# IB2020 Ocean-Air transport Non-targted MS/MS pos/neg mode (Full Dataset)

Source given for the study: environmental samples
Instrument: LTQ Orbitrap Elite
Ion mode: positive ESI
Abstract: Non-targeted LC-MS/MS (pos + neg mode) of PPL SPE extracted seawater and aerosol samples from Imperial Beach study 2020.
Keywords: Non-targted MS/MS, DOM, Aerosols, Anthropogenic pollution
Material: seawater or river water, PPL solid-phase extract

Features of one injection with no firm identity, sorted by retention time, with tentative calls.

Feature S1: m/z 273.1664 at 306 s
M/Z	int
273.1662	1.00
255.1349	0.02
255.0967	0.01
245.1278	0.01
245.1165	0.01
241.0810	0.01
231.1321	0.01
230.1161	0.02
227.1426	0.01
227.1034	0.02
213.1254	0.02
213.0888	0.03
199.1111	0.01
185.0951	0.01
Composition C12H26NaO5+; not identified further. Another ion of the same compound would help confirm this.

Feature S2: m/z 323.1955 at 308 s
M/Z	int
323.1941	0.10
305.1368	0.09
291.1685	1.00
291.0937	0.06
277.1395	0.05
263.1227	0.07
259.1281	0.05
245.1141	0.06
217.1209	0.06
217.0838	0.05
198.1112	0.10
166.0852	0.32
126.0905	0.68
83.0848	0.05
Composition C17H27N2O4+; not identified further. A better scan would help confirm this. (p = 0.94).
Assigned peaks: 83.0848 C6H11+; 126.0905 C7H12NO+; 166.0852 C9H12NO2+; 198.1112 C10H16NO3+; 217.1209 C14H17O2+; 291.1685 C16H23N2O3+ loss of CH4O; 323.1941 precursor

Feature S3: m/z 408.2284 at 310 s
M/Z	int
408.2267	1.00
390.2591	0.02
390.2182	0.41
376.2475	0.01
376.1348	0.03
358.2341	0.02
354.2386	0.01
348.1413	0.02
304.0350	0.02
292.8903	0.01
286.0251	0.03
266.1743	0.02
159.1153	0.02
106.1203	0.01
C23H35ClNO3+; most likely C23H34ClNO3 as [M+H]+. No structure assigned. A better scan would help confirm this. (p = 0.75).
Candidates for C23H34ClNO3 [M+H]+, with the chance of each: Pinnarine, CC1=CCC2CCCC3(CCCC3C(C)C=CC(O)C=C(Cl)CCOC1=O)N2 (0.08); CCCCCC(O)c1ccc(N2CCC(Cl)C2CC=CCCCC(=O)O)cc1 (0.06); not listed (0.86)
Assigned peaks: 266.1743 C15H24NO3+; 390.2182 C23H33ClNO2+ loss of H2O; 408.2267 precursor

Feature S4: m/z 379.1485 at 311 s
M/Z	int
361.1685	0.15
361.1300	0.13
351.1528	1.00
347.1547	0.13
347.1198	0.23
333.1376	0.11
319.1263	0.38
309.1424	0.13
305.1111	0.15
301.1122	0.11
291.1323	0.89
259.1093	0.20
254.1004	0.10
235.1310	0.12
Ranked ion formulas (unconfirmed): C18H23N2O7+ (score 0.39, explains 50%). Mass differences fit CO to 351.1528, C2H4O2 to 319.1263.

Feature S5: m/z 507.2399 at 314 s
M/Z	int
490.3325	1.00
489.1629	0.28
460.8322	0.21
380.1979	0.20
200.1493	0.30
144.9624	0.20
Composition C21H40NaO12+; not identified further. Another ion of the same compound would help confirm this.

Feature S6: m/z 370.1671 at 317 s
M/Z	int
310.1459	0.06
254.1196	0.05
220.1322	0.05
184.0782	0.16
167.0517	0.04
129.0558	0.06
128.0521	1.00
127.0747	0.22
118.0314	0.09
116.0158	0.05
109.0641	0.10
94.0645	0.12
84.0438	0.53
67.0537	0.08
C18H28NO5S+; most likely C18H27NO5S as [M+H]+. No structure assigned. (p = 0.84).
Assigned peaks: 67.0537 C5H7+; 84.0438 C4H6NO+; 94.0645 C6H8N+; 109.0641 C7H9O+; 116.0158 C4H6NOS+; 118.0314 C4H8NOS+; 127.0747 C7H11O2+; 128.0521 C6H10NS+; 184.0782 C9H14NOS+; 220.1322 C13H18NO2+; 254.1196 C13H20NO2S+; 310.1459 C16H24NO3S+ loss of C2H4O2

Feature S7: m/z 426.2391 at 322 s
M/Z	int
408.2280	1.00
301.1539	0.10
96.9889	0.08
[M+H]+ of C23H36ClNO4; best candidate, uncertain: CC(=CCC1CCCC2(CCCC2C(C)C=CC(O)C=C(Cl)CCO)N1)C(=O)O. Likely class: Azaspirodecane derivatives. (p = 0.55).
Candidates for C23H36ClNO4 [M+H]+, with the chance of each: CC(=CCC1CCCC2(CCCC2C(C)C=CC(O)C=C(Cl)CCO)N1)C(=O)O (0.55); not listed (0.45)
Assigned peaks: 301.1539 C16H26ClO3+; 408.2280 C23H35ClNO3+ loss of H2O

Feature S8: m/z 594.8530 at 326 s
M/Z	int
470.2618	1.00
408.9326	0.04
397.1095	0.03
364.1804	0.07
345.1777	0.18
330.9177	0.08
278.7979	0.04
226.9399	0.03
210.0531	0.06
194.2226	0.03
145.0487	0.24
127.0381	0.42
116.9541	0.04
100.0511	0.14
Small ions: 145.0487 C6H9O4+, 127.0381 C6H7O3+.

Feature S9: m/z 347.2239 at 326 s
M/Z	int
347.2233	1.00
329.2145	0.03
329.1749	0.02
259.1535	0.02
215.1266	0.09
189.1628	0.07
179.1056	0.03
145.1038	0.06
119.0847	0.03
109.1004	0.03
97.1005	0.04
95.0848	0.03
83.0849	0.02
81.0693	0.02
Ranked ion formulas (unconfirmed): C18H35O4S+ (score 0.50, explains 78%). Small ions: 119.0847 C9H11+, 109.1004 C8H13+, 97.1005 C7H13+, 95.0848 C7H11+, 83.0849 C6H11+, 81.0693 C6H9+.

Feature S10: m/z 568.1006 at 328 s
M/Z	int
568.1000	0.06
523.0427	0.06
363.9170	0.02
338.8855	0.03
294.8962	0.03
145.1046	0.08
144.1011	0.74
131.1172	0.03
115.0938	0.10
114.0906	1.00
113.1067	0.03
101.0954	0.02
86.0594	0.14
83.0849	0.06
Small ions: 144.1011 C7H14NO2+, 114.0906 C6H12NO+, 86.0594 C4H8NO+, 83.0849 C6H11+.

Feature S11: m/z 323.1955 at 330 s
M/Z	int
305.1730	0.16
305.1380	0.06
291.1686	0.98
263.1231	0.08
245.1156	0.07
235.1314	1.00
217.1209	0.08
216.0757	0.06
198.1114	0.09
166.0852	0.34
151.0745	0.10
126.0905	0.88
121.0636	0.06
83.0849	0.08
Tentative composition C17H27N2O4+. (p = 0.59).
Assigned peaks: 83.0849 C6H11+; 121.0636 C8H9O+; 126.0905 C7H12NO+; 151.0745 C9H11O2+; 166.0852 C9H12NO2+; 198.1114 C10H16NO3+; 217.1209 C14H17O2+; 235.1314 C14H19O3+ loss of C3H8N2O; 245.1156 C15H17O3+ loss of C2H10N2O; 291.1686 C16H23N2O3+ loss of CH4O

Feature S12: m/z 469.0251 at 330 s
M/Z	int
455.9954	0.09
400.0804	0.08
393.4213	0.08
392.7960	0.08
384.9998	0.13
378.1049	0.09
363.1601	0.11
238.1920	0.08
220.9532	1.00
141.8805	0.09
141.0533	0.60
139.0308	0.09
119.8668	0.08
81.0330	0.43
Small ions: 141.0533 C7H9O3+, 81.0330 C5H5O+.

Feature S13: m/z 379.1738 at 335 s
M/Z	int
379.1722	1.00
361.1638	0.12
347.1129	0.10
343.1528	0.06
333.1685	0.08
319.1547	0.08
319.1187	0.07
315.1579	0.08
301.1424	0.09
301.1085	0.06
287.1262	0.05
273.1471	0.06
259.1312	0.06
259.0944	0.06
C20H27O7+; most likely C20H26O7 as [M+H]+. No structure assigned.

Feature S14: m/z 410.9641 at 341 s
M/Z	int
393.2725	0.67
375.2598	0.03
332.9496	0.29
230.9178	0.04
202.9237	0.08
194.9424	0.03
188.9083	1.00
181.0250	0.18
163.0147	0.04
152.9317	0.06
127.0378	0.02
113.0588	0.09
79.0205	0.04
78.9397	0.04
Reads as inorganic or metal-containing ion. (p = 0.80)

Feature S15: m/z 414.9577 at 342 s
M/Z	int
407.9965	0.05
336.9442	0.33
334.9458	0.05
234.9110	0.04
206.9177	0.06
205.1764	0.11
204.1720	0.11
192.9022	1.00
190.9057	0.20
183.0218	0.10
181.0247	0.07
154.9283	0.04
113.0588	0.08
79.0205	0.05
Reads as inorganic or metal-containing ion. (p = 0.80)

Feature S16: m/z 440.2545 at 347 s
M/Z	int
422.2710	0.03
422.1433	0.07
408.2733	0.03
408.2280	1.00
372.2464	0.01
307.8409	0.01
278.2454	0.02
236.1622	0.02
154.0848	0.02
Ranked ion formulas (unconfirmed): C23H39NO5P+ (score 0.62, explains 57%). Top candidate: [M+H]+ of C23H38NO5P. Mass differences fit CH4O to 408.2280.

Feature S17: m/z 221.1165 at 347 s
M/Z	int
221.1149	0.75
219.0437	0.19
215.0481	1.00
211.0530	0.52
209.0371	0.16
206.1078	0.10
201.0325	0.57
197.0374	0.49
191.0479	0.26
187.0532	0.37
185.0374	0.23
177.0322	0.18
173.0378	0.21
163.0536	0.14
Composition C13H17O3+; not identified further. A better scan would help confirm this.

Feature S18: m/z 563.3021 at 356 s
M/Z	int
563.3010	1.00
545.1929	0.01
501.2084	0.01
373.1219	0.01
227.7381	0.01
Composition C25H48NaO12+; not identified further. Another ion of the same compound would help confirm this.

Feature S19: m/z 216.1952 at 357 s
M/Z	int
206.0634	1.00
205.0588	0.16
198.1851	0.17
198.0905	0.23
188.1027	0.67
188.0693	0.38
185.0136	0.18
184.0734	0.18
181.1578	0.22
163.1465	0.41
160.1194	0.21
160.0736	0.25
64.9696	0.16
Tentative composition C12H26NO2+.

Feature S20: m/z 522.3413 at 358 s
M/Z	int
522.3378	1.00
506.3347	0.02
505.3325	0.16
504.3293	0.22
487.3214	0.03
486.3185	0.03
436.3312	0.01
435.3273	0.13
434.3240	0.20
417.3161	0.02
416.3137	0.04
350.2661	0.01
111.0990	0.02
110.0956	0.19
Tentative composition C29H48NO7+. (p = 0.70).
Assigned peaks: 110.0956 C7H12N+; 416.3137 C26H42NO3+; 434.3240 C26H44NO4+ loss of C3H4O3; 486.3185 C29H44NO5+ loss of 2 H2O; 504.3293 C29H46NO6+ loss of H2O; 522.3378 precursor

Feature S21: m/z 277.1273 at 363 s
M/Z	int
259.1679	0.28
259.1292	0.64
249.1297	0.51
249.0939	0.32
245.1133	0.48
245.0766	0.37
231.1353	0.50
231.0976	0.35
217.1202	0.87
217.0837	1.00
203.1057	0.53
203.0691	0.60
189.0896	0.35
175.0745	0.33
Tentative composition C12H21O7+. A better scan would help confirm this.

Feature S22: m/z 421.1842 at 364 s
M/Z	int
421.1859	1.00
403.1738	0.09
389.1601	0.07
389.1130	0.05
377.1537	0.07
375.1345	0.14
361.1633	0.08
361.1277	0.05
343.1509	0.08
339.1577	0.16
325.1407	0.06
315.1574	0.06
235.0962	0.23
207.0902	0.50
Unassigned.

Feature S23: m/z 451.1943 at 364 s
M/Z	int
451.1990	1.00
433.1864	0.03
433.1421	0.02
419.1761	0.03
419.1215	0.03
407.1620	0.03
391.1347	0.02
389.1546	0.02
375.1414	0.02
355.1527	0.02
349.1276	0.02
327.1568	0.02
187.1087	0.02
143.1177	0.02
Unknown.

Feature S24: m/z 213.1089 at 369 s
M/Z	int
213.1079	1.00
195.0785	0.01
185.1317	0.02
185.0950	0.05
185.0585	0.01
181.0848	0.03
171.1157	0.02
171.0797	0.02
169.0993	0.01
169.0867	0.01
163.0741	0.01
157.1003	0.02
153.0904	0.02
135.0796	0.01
Composition C9H18NaO4+; not identified further. Another ion of the same compound would help confirm this.

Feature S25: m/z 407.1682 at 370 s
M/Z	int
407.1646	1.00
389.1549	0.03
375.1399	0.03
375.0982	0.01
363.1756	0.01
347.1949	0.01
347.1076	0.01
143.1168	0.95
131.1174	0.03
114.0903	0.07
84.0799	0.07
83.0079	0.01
Small ions: 143.1168 C7H15N2O+, 114.0903 C6H12NO+, 84.0799 C5H10N+.

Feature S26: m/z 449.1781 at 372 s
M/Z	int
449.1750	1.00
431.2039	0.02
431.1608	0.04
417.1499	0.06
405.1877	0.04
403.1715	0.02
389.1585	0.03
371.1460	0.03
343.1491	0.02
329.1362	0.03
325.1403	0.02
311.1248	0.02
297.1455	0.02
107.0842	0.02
Mass differences fit CH4O to 417.1499, CO2 to 405.1877, CH2O2 to 403.1715.

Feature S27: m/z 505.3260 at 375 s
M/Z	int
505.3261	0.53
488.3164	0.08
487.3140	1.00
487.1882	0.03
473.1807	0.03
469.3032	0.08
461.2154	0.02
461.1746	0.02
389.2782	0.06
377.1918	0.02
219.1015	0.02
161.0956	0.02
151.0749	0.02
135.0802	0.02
C28H45N2O6+; most likely C28H44N2O6 as [M+H]+. No structure assigned. (p = 0.73).
Assigned peaks: 389.2782 C23H37N2O3+; 469.3032 C28H41N2O4+ loss of 2 H2O; 487.3140 C28H43N2O5+ loss of H2O; 505.3261 precursor

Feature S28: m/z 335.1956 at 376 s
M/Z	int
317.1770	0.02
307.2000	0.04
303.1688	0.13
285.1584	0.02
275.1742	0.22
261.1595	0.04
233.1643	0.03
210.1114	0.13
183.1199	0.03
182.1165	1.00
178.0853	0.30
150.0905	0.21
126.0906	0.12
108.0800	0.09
C18H27N2O4+; most likely C18H26N2O4 as [M+H]+. No structure assigned. (p = 0.85).
Assigned peaks: 108.0800 C7H10N+; 126.0906 C7H12NO+; 150.0905 C9H12NO+; 178.0853 C10H12NO2+; 182.1165 C10H16NO2+; 210.1114 C11H16NO3+; 275.1742 C16H23N2O2+ loss of C2H4O2; 303.1688 C17H23N2O3+ loss of CH4O

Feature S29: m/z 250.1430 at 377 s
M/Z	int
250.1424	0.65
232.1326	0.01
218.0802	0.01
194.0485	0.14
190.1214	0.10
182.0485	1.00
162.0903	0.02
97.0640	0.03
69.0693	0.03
Composition C14H20NO3+; not identified further. A better scan would help confirm this.
